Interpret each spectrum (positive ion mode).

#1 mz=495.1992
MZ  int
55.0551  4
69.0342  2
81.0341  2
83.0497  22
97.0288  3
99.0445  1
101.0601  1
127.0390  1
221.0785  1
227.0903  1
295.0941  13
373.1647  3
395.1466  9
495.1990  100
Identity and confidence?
Likely formula C26H32O8 ([M+Na]+, ion C26H32NaO8+). RT = 7.9 min.
Annotated peaks: m/z 495.1990 precursor | m/z 395.1466 C21H24NaO6+ (loss of C5H8O2) | m/z 373.1647 C21H25O6+ (loss of C5H7NaO2) | m/z 295.0941 C16H16NaO4+ | m/z 221.0785 C10H14NaO4+ | m/z 127.0390 C6H7O3+ | m/z 101.0601 C5H9O2+ | m/z 99.0445 C5H7O2+ | m/z 97.0288 C5H5O2+ | m/z 83.0497 C5H7O+ | m/z 81.0341 C5H5O+ | m/z 69.0342 C4H5O+ | m/z 55.0551 C4H7+

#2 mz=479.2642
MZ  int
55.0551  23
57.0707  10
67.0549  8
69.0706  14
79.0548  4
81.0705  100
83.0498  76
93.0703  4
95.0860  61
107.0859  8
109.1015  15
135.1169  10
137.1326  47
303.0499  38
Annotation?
Likely formula C26H38O8 ([M+H]+, ion C26H39O8+). RT = 7.7 min.
Ranked candidates for C26H38O8 [M+H]+: C=CC(C)(CCC=C(C)C)OC1OC(CO)C(OC(=O)C(C)=CC)C(OC(=O)C(C)=CC)C1=O (in silico) 0.13 | none of these 0.87
Annotated peaks: m/z 137.1326 C10H17+ | m/z 135.1169 C10H15+ | m/z 109.1015 C8H13+ | m/z 107.0859 C8H11+ | m/z 95.0860 C7H11+ | m/z 83.0498 C5H7O+ | m/z 81.0705 C6H9+ | m/z 69.0706 C5H9+ | m/z 67.0549 C5H7+ | m/z 57.0707 C4H9+ | m/z 55.0551 C4H7+

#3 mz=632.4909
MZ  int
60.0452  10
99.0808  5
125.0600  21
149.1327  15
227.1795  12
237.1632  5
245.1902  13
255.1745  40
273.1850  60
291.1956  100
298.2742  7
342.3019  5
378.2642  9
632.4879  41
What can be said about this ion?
Ranked ion formulas (unconfirmed): C38H66NO6+ (95% of fragment height); C35H70NO6S+ (91% of fragment height). Assuming C38H66NO6+: main product ions: 378.2642 C22H36NO4+, 342.3019 C20H40NO3+, 298.2742 C18H36NO2+, 291.1956 C18H27O3+, 273.1850 C18H25O2+, 255.1745 C18H23O+, 245.1902 C17H25O+, 237.1632 C18H21+, 227.1795 C17H23+, 149.1327 C11H17+, 125.0600 C7H9O2+, 99.0808 C6H11O+, 60.0452 C2H6NO+. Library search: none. RT = 7.5 min

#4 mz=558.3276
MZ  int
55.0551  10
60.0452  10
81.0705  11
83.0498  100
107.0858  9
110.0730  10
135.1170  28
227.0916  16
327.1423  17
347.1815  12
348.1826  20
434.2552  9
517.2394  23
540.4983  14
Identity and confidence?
Ion formula probably C28H48NO10+. RT = 7.7 min.
Annotated peaks: m/z 227.0916 C11H15O5+ | m/z 135.1170 C10H15+ | m/z 107.0858 C8H11+ | m/z 83.0498 C5H7O+ | m/z 81.0705 C6H9+ | m/z 55.0551 C4H7+

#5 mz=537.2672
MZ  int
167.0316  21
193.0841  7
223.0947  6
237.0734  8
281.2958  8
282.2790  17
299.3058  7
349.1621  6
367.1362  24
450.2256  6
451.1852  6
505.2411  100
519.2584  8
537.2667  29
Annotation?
Ion formula probably C26H42NaO10+. RT = 7.7 min.
Annotated peaks: m/z 537.2667 precursor | m/z 519.2584 C26H40NaO9+ (loss of H2O) | m/z 505.2411 C25H38NaO9+ (loss of CH4O) | m/z 367.1362 C16H24NaO8+ (loss of C10H18O2) | m/z 349.1621 C17H26NaO6+ (loss of C9H16O4) | m/z 237.0734 C10H14NaO5+ | m/z 223.0947 C10H16NaO4+ | m/z 193.0841 C9H14NaO3+ | m/z 167.0316 C6H8NaO4+

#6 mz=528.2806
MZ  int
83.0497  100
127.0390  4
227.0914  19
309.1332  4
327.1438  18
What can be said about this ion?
Ion formula probably C26H42NO10+. RT = 7.6 min.
Ranked candidates for C26H38O10 [M+NH4]+: CC=C(C)C(=O)OC1C(C)CCC(=O)C(C)(O)C(OC(=O)C(C)=CC)C2OC(=O)C(COC)C2C1O 0.13 | none of these 0.87
Annotated peaks: m/z 327.1438 C16H23O7+ | m/z 227.0914 C11H15O5+ | m/z 127.0390 C6H7O3+ | m/z 83.0497 C5H7O+

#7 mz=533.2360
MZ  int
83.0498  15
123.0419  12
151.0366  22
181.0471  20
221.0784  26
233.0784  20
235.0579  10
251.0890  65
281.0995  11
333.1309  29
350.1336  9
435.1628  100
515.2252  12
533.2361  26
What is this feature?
Mass differences fit H2O to 515.2252. Low-mass fragments fit 83.0498 C5H7O+. Ranked ion formulas (unconfirmed): C26H38NaO10+ (97% of fragment height). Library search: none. RT = 7.7 min

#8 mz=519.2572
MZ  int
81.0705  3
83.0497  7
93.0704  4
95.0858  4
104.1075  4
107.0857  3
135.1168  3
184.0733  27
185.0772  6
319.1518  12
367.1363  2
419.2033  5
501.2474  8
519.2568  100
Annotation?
Mass differences fit H2O to 501.2474. Low-mass fragments fit 135.1168 C10H15+, 107.0857 C8H11+, 104.1075 C5H14NO+, 95.0858 C7H11+, 93.0704 C7H9+, 83.0497 C5H7O+, 81.0705 C6H9+. Formula: undetermined. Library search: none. RT = 7.6 min

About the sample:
Organism or sample type: Euthamia graminifolia
MS platform: Orbitrap Fusion
Setting: botanical garden, adult live plants
Material: flower
Project: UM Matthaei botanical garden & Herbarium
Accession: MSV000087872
